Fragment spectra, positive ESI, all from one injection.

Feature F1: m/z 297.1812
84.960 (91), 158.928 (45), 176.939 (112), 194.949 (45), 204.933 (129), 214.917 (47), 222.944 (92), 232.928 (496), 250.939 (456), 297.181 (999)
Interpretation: Reads as inorganic or metal-containing ion. Observed at 288 s.

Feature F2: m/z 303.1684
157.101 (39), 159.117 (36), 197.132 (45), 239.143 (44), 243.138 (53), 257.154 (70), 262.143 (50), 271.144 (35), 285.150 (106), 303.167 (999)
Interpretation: Fragments with one fitting formula: 159.117 C12H15+, 157.101 C12H13+. Formula: undetermined. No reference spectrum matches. Observed at 330 s.

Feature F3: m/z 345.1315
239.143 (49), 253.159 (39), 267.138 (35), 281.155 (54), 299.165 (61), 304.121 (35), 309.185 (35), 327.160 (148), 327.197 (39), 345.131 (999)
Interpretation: Formula: undetermined. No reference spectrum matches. Observed at 374 s.

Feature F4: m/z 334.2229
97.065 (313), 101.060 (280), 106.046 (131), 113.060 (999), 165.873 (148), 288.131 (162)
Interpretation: Ion formula probably C16H32NO6+. Observed at 397 s.
Fragment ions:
  97.065 = C6H9O+
  101.060 = C5H9O2+
  113.060 = C6H9O2+

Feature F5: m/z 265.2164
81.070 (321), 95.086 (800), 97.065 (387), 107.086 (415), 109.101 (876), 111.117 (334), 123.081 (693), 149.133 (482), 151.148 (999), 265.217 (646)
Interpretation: Ranked ion formulas (unconfirmed): C17H29O2+ (89% of fragment height). Assuming C17H29O2+: fragment formulas: 151.148 C11H19+, 149.133 C11H17+, 123.081 C8H11O+, 111.117 C8H15+, 109.101 C8H13+, 107.086 C8H11+, 97.065 C6H9O+, 95.086 C7H11+, 81.070 C6H9+. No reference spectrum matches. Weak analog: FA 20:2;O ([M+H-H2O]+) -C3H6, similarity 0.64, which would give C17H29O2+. Observed at 585 s.

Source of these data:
Source given for the study: environmental samples
Acquired on: Q Exactive
Study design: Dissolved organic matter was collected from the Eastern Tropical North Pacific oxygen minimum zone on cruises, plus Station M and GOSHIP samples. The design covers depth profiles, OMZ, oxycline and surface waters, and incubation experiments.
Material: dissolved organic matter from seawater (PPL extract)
Extract: solid phase extraction (PPL), methanol
Method: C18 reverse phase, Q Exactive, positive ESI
Data set: Lab ETNP 2017 and 2018
